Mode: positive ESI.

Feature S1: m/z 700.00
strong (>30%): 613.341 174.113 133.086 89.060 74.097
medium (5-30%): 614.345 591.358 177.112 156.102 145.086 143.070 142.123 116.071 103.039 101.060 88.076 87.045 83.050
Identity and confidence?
By mass alone: 174.113 C8H16NO3+, 156.102 C8H14NO2+, 145.086 C7H13O3+, 143.070 C7H11O3+, 142.123 C8H16NO+, 133.086 C6H13O3+, 116.071 C5H10NO2+, 103.039 C4H7O3+, 101.060 C5H9O2+, 89.060 C4H9O2+, 88.076 C4H10NO+, 87.045 C4H7O2+, 83.050 C5H7O+, 74.097 C4H12N+. Formula: undetermined. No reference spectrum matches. Observed at 255 s.

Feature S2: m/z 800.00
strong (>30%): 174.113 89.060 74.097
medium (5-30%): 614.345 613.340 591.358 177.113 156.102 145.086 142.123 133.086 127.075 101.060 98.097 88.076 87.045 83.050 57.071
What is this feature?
By mass alone: 174.113 C8H16NO3+, 156.102 C8H14NO2+, 145.086 C7H13O3+, 142.123 C8H16NO+, 133.086 C6H13O3+, 127.075 C7H11O2+, 101.060 C5H9O2+, 98.097 C6H12N+, 89.060 C4H9O2+, 88.076 C4H10NO+, 87.045 C4H7O2+, 83.050 C5H7O+, 74.097 C4H12N+. Formula: undetermined. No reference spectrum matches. Observed at 255 s.

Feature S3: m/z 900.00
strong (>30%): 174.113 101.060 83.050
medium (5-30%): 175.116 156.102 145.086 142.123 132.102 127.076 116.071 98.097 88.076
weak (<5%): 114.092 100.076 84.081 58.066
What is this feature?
By mass alone: 174.113 C8H16NO3+, 156.102 C8H14NO2+, 145.086 C7H13O3+, 142.123 C8H16NO+, 132.102 C6H14NO2+, 127.076 C7H11O2+, 116.071 C5H10NO2+, 101.060 C5H9O2+, 98.097 C6H12N+, 88.076 C4H10NO+, 83.050 C5H7O+. Formula: undetermined. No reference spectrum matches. Observed at 255 s.

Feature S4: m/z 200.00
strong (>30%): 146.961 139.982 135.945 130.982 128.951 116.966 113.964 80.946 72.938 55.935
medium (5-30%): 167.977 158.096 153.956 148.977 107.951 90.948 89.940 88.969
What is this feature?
Likely inorganic or metal-containing ion. Estimated probability 0.80. Observed at 256 s.

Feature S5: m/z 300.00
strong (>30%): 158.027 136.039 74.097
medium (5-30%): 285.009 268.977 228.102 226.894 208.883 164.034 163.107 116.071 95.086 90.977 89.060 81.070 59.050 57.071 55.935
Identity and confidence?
By mass alone: 95.086 C7H11+, 89.060 C4H9O2+, 81.070 C6H9+, 74.097 C4H12N+, 59.050 C3H7O+. Formula: undetermined. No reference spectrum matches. Observed at 257 s.

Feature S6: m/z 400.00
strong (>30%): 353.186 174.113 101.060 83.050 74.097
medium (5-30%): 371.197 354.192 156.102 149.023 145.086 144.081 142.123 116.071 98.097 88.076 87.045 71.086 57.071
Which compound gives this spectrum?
By mass alone: 174.113 C8H16NO3+, 156.102 C8H14NO2+, 145.086 C7H13O3+, 144.081 C10H10N+, 142.123 C8H16NO+, 116.071 C5H10NO2+, 101.060 C5H9O2+, 98.097 C6H12N+, 88.076 C4H10NO+, 87.045 C4H7O2+, 83.050 C5H7O+, 74.097 C4H12N+, 71.086 C5H11+. Formula: undetermined. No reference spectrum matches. Observed at 257 s.

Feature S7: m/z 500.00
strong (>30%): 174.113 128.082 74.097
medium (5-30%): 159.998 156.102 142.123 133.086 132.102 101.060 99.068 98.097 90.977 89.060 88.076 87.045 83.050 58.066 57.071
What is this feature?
By mass alone: 174.113 C8H16NO3+, 156.102 C8H14NO2+, 142.123 C8H16NO+, 132.102 C6H14NO2+, 128.082 C5H10N3O+, 101.060 C5H9O2+, 89.060 C4H9O2+, 88.076 C4H10NO+, 87.045 C4H7O2+, 83.050 C5H7O+, 74.097 C4H12N+, 58.066 C3H8N+, 57.071 C4H9+. Formula: undetermined. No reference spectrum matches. Observed at 257 s.

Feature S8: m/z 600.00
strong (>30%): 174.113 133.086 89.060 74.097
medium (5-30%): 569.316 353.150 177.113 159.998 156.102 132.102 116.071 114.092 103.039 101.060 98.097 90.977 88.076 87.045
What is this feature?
By mass alone: 174.113 C8H16NO3+, 156.102 C8H14NO2+, 133.086 C6H13O3+, 132.102 C6H14NO2+, 116.071 C5H10NO2+, 114.092 C6H12NO+, 103.039 C4H7O3+, 101.060 C5H9O2+, 98.097 C6H12N+, 89.060 C4H9O2+, 88.076 C4H10NO+, 87.045 C4H7O2+, 74.097 C4H12N+. Formula: undetermined. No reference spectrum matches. Observed at 257 s.

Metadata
Instrument: Q Exactive HF
Study design: A mixture of natural product standards was analysed with three acquisition modes: data-dependent MS/MS, data-independent (SWATH) and all-ion fragmentation. The design compares acquisition methods with triplicate injections.
Preparation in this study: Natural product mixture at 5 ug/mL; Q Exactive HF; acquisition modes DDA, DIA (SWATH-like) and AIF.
Run details: run type: standard; material: mixture of natural product standards; method: data-independent acquisition (DIA/SWATH), Q Exactive HF; dose: 5 ug/mL
Data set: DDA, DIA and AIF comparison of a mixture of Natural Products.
Keywords: DDA MS/MS, DIA, AIF, Natural Products
Repository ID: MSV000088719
